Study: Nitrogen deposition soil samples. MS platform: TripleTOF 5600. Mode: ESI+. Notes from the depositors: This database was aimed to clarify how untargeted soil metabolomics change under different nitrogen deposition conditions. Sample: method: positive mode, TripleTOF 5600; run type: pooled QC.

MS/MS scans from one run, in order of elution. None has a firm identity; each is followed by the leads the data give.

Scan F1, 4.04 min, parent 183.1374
strong (>30%): 55.0553 [C4H7+ loss of C7H12O2] 67.0553 [C5H7+ loss of C6H12O2] 77.0386 [C6H5+ loss of C5H14O2] 79.0548 [C6H7+ loss of C5H12O2] 81.0694 [C6H9+ loss of C5H10O2] 85.0638 [C5H9O+ loss of C6H10O] 95.0847 [C7H11+ loss of C4H8O2] 105.0734
medium (5-30%): 41.0433 53.0445 56.9440 71.0507 91.0527 97.9703 98.9842 100.9276 119.0865 [C9H11+ loss of C2H8O2] 165.1263
Interpretation: C11H19O2+; most likely C11H18O2 as [M+H]+. No structure assigned.

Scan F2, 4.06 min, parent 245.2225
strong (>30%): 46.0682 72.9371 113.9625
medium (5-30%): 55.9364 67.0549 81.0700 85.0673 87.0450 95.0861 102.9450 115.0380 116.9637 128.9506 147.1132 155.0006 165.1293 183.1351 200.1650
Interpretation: Losses from the precursor: C2H7N to 200.1650. By mass alone: 95.0861 C7H11+, 87.0450 C4H7O2+, 81.0700 C6H9+. Formula: undetermined. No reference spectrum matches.

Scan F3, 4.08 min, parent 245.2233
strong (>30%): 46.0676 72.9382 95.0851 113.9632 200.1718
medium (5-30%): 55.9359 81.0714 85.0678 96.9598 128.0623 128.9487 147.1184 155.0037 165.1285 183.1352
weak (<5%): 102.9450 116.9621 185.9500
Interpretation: By mass alone: 95.0851 C7H11+. Formula: undetermined. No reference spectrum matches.

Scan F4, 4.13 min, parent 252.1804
strong (>30%): 45.0374 73.0295 [C3H5O2+ loss of C8H21NO3] 89.0599 [C4H9O2+ loss of C7H17NO3]
medium (5-30%): 57.0728 101.0966 [C6H13O+ loss of C5H13NO4] 133.0870 [C6H13O3+ loss of C5H13NO2] 145.1230 [C8H17O2+ loss of C3H9NO3] 151.0951 207.1554
weak (<5%): 46.0693 55.0563 83.0867 235.1519
Interpretation: Tentatively 2-[2-(2-butoxyethoxy)ethoxy]ethyl formate, CCCCOCCOCCOCCOC=O or a related isomer (C11H22O5, [M+NH4]+).
Chance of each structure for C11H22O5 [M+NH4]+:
2-[2-(2-butoxyethoxy)ethoxy]ethyl formate, CCCCOCCOCCOCCOC=O: 42%
none of these: 58%

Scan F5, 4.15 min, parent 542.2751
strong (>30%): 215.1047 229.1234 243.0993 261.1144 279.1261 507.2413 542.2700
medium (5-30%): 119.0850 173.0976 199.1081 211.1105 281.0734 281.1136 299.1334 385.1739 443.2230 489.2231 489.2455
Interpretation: Losses from the precursor: H2O + NH3 to 507.2413. By mass alone: 119.0850 C9H11+. Formula: undetermined. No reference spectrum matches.

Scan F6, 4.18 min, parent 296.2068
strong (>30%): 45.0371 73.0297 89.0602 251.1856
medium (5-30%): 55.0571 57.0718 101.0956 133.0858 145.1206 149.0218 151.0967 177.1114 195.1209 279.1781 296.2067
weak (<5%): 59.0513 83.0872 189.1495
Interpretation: Losses from the precursor: CH3NO to 251.1856. By mass alone: 89.0602 C4H9O2+. Often a marker: 89.0602 (polyethylene glycol unit); isomers are possible. Formula: undetermined. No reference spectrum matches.

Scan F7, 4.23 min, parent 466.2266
strong (>30%): 69.0350 87.0447 [C4H7O2+] 155.0703 [C8H11O3+] 173.0777 259.1176 [C12H19O6+] 277.1291 [C12H21O7+ loss of C8H15NO4] 363.1653 [C16H27O9+ loss of C4H9NO2] 449.2032 [C20H33O11+ loss of NH3]
medium (5-30%): 105.0539 [C4H9O3+] 155.0629 191.0922 [C8H15O5+] 241.1078 [C12H17O5+] 327.1445 345.1553 [C16H25O8+ loss of C4H11NO3] 363.1844 403.2124 431.1864 466.2211
Interpretation: The ion is C20H36NO11+. Class: Carboxylic acids and derivatives.

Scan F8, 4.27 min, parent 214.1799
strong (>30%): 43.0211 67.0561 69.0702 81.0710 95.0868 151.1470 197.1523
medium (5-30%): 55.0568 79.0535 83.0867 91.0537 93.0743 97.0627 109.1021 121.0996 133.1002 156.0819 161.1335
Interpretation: The ion is C12H24NO2+. This scan alone may not settle the call.

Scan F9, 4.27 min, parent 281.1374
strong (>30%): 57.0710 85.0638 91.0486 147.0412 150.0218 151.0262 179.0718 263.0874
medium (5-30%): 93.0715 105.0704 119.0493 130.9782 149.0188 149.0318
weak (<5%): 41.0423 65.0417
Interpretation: The ion is C15H21O5+. This scan alone may not settle the call. Much of the strong signal is not assigned to this ion.

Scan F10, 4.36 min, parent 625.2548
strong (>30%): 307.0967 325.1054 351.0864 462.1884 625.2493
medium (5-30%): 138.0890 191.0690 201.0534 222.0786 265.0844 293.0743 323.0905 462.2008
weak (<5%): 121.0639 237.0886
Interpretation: Formula: undetermined. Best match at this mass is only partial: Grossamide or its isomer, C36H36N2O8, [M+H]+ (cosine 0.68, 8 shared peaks).

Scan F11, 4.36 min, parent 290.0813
strong (>30%): 290.0817 [C18H12NO3+ (precursor)]
medium (5-30%): 116.0459 168.0433 [C11H6NO+ loss of C7H6O2] 189.0692 [C15H9+ loss of C3H3NO3] 191.0730 [C14H9N+•] 204.0821 [C15H10N+ loss of C3H2O3] 205.0904 206.0992 216.0759 217.0918 233.0819 234.0920 [C16H12NO+ loss of C2O2] 244.0756 [C17H10NO+ loss of CH2O2] 262.0876 [C17H12NO2+ loss of CO] 272.0711 [C18H10NO2+ loss of H2O]
weak (<5%): 121.0273 [C7H5O2+ loss of C11H7NO] 140.0492 [C10H6N+ loss of C8H6O3] 204.0722
Interpretation: C18H12NO3+; most likely C18H11NO3 as [M+H]+. No structure assigned.
Chance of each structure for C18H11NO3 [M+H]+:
O=C1C(=O)c2c([nH]c3ccccc23)C1=Cc1ccc(O)cc1: 13%
none of these: 87%

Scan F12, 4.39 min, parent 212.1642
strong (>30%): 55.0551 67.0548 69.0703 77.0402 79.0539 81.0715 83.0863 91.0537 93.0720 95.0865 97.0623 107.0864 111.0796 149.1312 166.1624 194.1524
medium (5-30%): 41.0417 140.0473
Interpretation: The ion is C12H22NO2+. This scan alone may not settle the call.

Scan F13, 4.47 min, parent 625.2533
strong (>30%): 351.0963 [C19H15N2O5+] 488.1801 [C29H28O7+•] 625.2513 [C36H37N2O8+ (precursor)]
medium (5-30%): 121.0650 [C8H9O+] 175.0415 307.1019 308.0684 [C18H12O5+•] 308.0851 [C22H12O2+•] 351.0779 462.1936 488.1532
weak (<5%): 137.0589 [C8H9O2+] 147.0426 150.0655 161.0602 [C10H9O2+]
Interpretation: Likely Grossamide or its isomer, COc1cc(C2Oc3c(OC)cc(C=CC(=O)NCCc4ccc(O)cc4)cc3C2C(=O)NCCc2ccc(O)cc2)ccc1O or a close isomer (C36H36N2O8, [M+H]+). This scan alone may not settle the call.
Chance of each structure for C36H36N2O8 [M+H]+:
Grossamide or its isomer, COc1cc(C2Oc3c(OC)cc(C=CC(=O)NCCc4ccc(O)cc4)cc3C2C(=O)NCCc2ccc(O)cc2)ccc1O: 30%
COc1cc(C=C(C(=O)NCCc2ccc(O)cc2)C(=Cc2ccc(O)c(OC)c2)C(=O)NCCc2ccc(O)cc2)ccc1O: 4%
COc1cc(O)cc(C2Oc3c(OC)cc(C=CC(=O)NCCc4ccc(O)cc4)cc3C2C(=O)NCCc2ccc(O)cc2)c1: 3%
none of these: 63%

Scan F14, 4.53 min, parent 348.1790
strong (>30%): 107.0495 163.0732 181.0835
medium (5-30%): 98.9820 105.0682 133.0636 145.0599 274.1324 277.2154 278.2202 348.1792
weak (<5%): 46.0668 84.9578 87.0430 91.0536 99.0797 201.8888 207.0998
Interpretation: The ion is C19H26NO5+. This scan alone may not settle the call.

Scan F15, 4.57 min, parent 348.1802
strong (>30%): 107.0491 [C7H7O+] 163.0747 [C10H11O2+ loss of C9H15NO3] 181.0854 [C10H13O3+ loss of C9H13NO2]
medium (5-30%): 105.0710 [C8H9+] 133.0641 [C9H9O+]
weak (<5%): 77.0408 79.0548 81.0705 98.0560 109.0997 145.0667 277.2116 294.2144 295.2280 330.2063 348.1812 [C19H26NO5+ (precursor)]
Interpretation: [M+NH4]+ of C19H22O5; best candidate, uncertain: OCC(O)COc1ccc(Cc2ccc(OCC3CO3)cc2)cc1.
Chance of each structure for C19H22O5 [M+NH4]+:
OCC(O)COc1ccc(Cc2ccc(OCC3CO3)cc2)cc1: 61%
none of these: 39%

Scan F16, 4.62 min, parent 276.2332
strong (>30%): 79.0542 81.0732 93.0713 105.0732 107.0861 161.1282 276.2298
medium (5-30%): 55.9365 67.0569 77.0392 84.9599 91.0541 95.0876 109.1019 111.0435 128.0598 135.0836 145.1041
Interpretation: By mass alone: 109.1019 C8H13+, 107.0861 C8H11+, 91.0541 C7H7+, 79.0542 C6H7+, 77.0392 C6H5+. Often a marker: 91.0541 (benzyl or tropylium); isomers are possible. Formula: undetermined. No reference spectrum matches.

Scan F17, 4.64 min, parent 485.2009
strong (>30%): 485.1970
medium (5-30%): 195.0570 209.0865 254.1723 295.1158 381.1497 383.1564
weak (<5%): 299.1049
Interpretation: Best ion formula, uncertain: C21H34NaO11+. This scan alone may not settle the call.

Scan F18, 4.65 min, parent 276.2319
strong (>30%): 79.0555 81.0698 [C6H9+ loss of C12H21NO] 91.0551 [C7H7+ loss of C11H23NO] 93.0716 105.0711 [C8H9+ loss of C10H21NO] 276.2355 [C18H30NO+ (precursor)]
medium (5-30%): 67.0567 77.0391 [C6H5+ loss of C12H25NO] 95.0871 107.0844 119.0851 [C9H11+ loss of C9H19NO] 131.0848 [C10H11+ loss of C8H19NO] 135.1165 [C10H15+ loss of C8H15NO] 147.1187 149.1308 163.1509 175.1469 199.1521
Interpretation: The ion is C18H30NO+. This scan alone may not settle the call.

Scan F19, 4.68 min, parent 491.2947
strong (>30%): 159.0865 174.0874 175.1067 [C7H15N2O3+] 213.1488 [C12H21O3+] 251.1714 [C15H25NS+•] 437.2693 [C25H41O4S+ loss of C2H2N2] 455.2691 473.2763
medium (5-30%): 130.0615 130.0712 185.0702 [C11H9N2O+] 202.1225 [C13H16NO+] 269.1899 [C19H25O+] 308.2031 324.1919 326.2066 473.2935 473.3128
Interpretation: Best ion formula, uncertain: C27H43N2O4S+.
Chance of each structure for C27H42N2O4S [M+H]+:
CC(CCC(=O)Nc1nccs1)C1CCC2C3C(O)CC4CC(O)CCC4(C)C3CC(O)C12C: 35%
none of these: 65%

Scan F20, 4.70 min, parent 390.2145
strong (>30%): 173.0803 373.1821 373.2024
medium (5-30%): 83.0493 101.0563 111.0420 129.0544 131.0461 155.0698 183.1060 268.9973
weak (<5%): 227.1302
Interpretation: The ion is C18H32NO8+. This scan alone may not settle the call.

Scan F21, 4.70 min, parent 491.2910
strong (>30%): 130.0652 [C9H8N+] 185.0696 [C8H11NO4+•] 306.1793 455.2729 [C30H35N2O2+ loss of 2 H2O] 473.2757 473.3082
medium (5-30%): 107.0837 121.0988 145.1007 [C11H13+] 174.0915 [C11H12NO+] 199.1048 200.1084 [C13H14NO+] 209.1302 245.1274 [C14H17N2O2+] 269.1846 [C14H25N2O3+] 303.1506 [C20H19N2O+ loss of C10H20O3]
weak (<5%): 149.0998 185.1020
Interpretation: Best ion formula, uncertain: C30H39N2O4+.

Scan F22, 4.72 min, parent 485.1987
strong (>30%): 485.1988 [C21H34NaO11+ (precursor)]
medium (5-30%): 213.0765 [C10H13O5+] 281.0946 295.1149 [C13H20NaO6+ loss of C8H14O5] 299.1130 [C14H19O7+ loss of C7H15NaO4] 381.1472
weak (<5%): 121.1027 195.0657 [C10H11O4+] 385.1300
Interpretation: C21H34NaO11+; most likely C21H34O11 as [M+Na]+. No structure assigned. Class: Carboxylic acids and derivatives.
Chance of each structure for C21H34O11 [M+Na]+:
COC(=O)CC(C)OC(=O)CC(C)OC(=O)CC(C)OC(=O)CC(C)OC(=O)CC(C)O (in silico): 23%
none of these: 77%

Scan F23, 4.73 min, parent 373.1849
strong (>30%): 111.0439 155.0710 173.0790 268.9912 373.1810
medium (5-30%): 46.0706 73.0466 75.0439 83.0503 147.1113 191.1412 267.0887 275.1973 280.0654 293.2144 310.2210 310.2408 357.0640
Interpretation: The ion is C18H29O8+. This ion alone may not settle the call.

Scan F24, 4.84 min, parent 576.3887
strong (>30%): 576.3912 [C29H50N7O5+ (precursor)]
medium (5-30%): 110.0701 213.1586 251.1484 346.2279 364.2114 364.2396 463.3075 [C28H39N4O2+ loss of CH11N3O3] 548.3940 [C28H50N7O4+ loss of CO]
weak (<5%): 164.1153 178.1297 [C5H16N5O2+] 185.1720 332.2204 435.3169 477.3033 [C23H39N7O4+•] 531.3531 548.3738 548.4315
Interpretation: Best ion formula, uncertain: C29H50N7O5+. This scan alone may not settle the call.

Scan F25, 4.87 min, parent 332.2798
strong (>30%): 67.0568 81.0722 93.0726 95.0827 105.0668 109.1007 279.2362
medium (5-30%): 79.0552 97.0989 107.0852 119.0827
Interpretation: Best ion formula, uncertain: C18H38NO4+.
